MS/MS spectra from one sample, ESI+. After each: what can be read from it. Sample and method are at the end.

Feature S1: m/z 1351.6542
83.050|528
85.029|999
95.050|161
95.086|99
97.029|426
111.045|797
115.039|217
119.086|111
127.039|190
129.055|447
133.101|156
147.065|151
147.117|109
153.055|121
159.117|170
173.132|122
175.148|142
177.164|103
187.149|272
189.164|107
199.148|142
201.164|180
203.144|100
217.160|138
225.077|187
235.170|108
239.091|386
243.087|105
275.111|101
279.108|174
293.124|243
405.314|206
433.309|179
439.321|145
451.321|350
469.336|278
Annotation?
Likely formula C64H102O30 ([M+H]+, ion C64H103O30+). Class: Prenol lipids. tR 236 s.
Annotated peaks: 83.050 = C5H7O+ | 85.029 = C4H5O2+ | 95.050 = C6H7O+ | 95.086 = C7H11+ | 97.029 = C5H5O2+ | 111.045 = C6H7O2+ | 115.039 = C5H7O3+ | 119.086 = C9H11+ | 127.039 = C6H7O3+ | 129.055 = C6H9O3+ | 133.101 = C10H13+ | 147.065 = C6H11O4+ | 147.117 = C11H15+ | 153.055 = C8H9O3+ | 159.117 = C12H15+ | 173.132 = C13H17+ | 175.148 = C13H19+ | 177.164 = C13H21+ | 187.149 = C14H19+ | 189.164 = C14H21+ | 199.148 = C15H19+ | 201.164 = C15H21+ | 203.144 = C14H19O+ | 217.160 = C15H21O+ | 225.077 = C11H13O5+ | 235.170 = C15H23O2+ | 243.087 = C11H15O6+ | 279.108 = C11H19O8+ | 293.124 = C12H21O8+ | 433.309 = C30H41O2+ | 439.321 = C29H43O3+ | 451.321 = C30H43O3+

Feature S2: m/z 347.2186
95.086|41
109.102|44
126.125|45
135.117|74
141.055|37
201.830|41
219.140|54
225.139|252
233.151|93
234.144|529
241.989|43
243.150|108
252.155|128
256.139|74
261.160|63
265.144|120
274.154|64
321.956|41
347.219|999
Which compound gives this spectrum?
Small ions: 141.055 C7H9O3+, 135.117 C10H15+. tR 364 s.

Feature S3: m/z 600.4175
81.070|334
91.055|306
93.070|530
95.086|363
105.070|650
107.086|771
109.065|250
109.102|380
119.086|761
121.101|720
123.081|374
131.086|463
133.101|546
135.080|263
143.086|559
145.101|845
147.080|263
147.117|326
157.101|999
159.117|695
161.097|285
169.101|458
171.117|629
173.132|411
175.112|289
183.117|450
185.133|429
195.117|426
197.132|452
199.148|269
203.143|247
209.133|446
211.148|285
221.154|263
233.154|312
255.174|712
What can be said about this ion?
Formula candidates: C36H59NO4P+ (100% of fragment height). Small ions: 173.132 C13H17+, 171.117 C13H15+, 169.101 C13H13+, 159.117 C12H15+, 157.101 C12H13+, 147.117 C11H15+, 145.101 C11H13+, 143.086 C11H11+, 135.080 C9H11O+, 133.101 C10H13+, 131.086 C10H11+, 123.081 C8H11O+, 121.101 C9H13+, 119.086 C9H11+, 109.102 C8H13+, 109.065 C7H9O+, 107.086 C8H11+, 105.070 C8H9+, 95.086 C7H11+, 93.070 C7H9+, 91.055 C7H7+, 81.070 C6H9+. tR 496 s.

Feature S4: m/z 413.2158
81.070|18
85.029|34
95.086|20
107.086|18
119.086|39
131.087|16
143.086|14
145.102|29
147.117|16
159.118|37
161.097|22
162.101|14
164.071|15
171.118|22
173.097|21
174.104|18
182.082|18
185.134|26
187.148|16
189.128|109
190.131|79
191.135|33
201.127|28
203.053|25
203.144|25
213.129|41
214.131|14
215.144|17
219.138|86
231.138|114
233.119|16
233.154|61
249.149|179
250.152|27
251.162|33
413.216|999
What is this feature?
Precursor loses C6H10O5 to 251.162. Small ions: 159.118 C12H15+, 147.117 C11H15+, 143.086 C11H11+, 119.086 C9H11+, 95.086 C7H11+, 81.070 C6H9+. tR 188 s.

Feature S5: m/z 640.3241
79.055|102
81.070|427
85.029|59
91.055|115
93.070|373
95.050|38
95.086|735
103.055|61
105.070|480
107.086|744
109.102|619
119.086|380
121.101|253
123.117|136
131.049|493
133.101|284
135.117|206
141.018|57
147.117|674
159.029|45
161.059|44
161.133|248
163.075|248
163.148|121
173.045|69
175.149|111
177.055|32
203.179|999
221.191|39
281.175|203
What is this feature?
Formula candidates: C32H51NO10P+ (100% of fragment height). If C32H51NO10P+: main product ions: 281.175 C16H25O4+, 203.179 C15H23+, 175.149 C13H19+, 173.045 C7H9O5+, 163.148 C12H19+, 163.075 C10H11O2+, 161.133 C12H17+, 161.059 C10H9O2+, 159.029 C6H7O5+, 147.117 C11H15+, 141.018 C6H5O4+, 135.117 C10H15+, 133.101 C10H13+, 131.049 C9H7O+, 123.117 C9H15+, 121.101 C9H13+, 119.086 C9H11+, 109.102 C8H13+, 107.086 C8H11+, 105.070 C8H9+, 103.055 C8H7+, 95.086 C7H11+, 93.070 C7H9+, 91.055 C7H7+, 85.029 C4H5O2+, 81.070 C6H9+, 79.055 C6H7+. tR 228 s.

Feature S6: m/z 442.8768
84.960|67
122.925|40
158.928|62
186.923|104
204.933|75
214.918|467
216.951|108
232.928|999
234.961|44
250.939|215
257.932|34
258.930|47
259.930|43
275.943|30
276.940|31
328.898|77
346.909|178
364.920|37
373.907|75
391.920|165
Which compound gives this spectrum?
Likely inorganic or metal-containing ion. tR 33 s.

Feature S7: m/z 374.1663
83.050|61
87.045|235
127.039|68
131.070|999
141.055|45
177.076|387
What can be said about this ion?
Tentative composition C13H28NO11+. tR 50 s.
Annotated peaks: 83.050 = C5H7O+ | 87.045 = C4H7O2+ | 127.039 = C6H7O3+ | 131.070 = C6H11O3+ | 141.055 = C7H9O3+ | 177.076 = C7H13O5+

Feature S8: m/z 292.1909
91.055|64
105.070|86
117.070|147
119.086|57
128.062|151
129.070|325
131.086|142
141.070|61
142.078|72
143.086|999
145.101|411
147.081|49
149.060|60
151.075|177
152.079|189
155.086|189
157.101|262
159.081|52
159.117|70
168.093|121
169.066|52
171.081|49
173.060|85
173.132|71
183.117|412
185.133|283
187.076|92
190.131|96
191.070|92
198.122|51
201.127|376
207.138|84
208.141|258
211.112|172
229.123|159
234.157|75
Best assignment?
Tentative composition C17H26NO3+. tR 279 s.
Annotated peaks: 91.055 = C7H7+ | 105.070 = C8H9+ | 117.070 = C9H9+ | 119.086 = C9H11+ | 128.062 = C10H8+• | 129.070 = C10H9+ | 131.086 = C10H11+ | 141.070 = C11H9+ | 143.086 = C11H11+ | 145.101 = C11H13+ | 147.081 = C10H11O+ | 149.060 = C9H9O2+ | 151.075 = C9H11O2+ | 155.086 = C12H11+ | 157.101 = C12H13+ | 159.081 = C11H11O+ | 159.117 = C12H15+ | 173.132 = C13H17+ | 183.117 = C14H15+ | 185.133 = C14H17+ | 191.070 = C11H11O3+ | 201.127 = C14H17O+ (loss of C3H9NO2) | 207.138 = C13H19O2+ (loss of C4H7NO) | 211.112 = C15H15O+ (loss of C2H11NO2) | 229.123 = C15H17O2+ (loss of C2H9NO)

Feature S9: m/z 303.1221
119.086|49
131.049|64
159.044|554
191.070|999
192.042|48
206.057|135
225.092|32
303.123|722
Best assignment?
Formula candidates: C17H19O5+ (91% of fragment height). If C17H19O5+: peaks explained: 191.070 C11H11O3+, 159.044 C10H7O2+, 131.049 C9H7O+, 119.086 C9H11+. tR 252 s.

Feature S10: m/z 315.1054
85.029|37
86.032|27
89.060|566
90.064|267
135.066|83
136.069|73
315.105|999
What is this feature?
Tentative composition C12H20NaO8+. This ion alone may not settle the call. tR 59 s.
Annotated peaks: 85.029 = C4H5O2+ | 89.060 = C4H9O2+ | 135.066 = C5H11O4+ | 315.105 = precursor

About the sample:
Organism or sample type: Stachytarpheta cayennensis
Instrument: Q Exactive
Extract: methanol-water (4:1)
Material: plant
Latitude and longitude as deposited: 21.63 N, 158.05 W
Method: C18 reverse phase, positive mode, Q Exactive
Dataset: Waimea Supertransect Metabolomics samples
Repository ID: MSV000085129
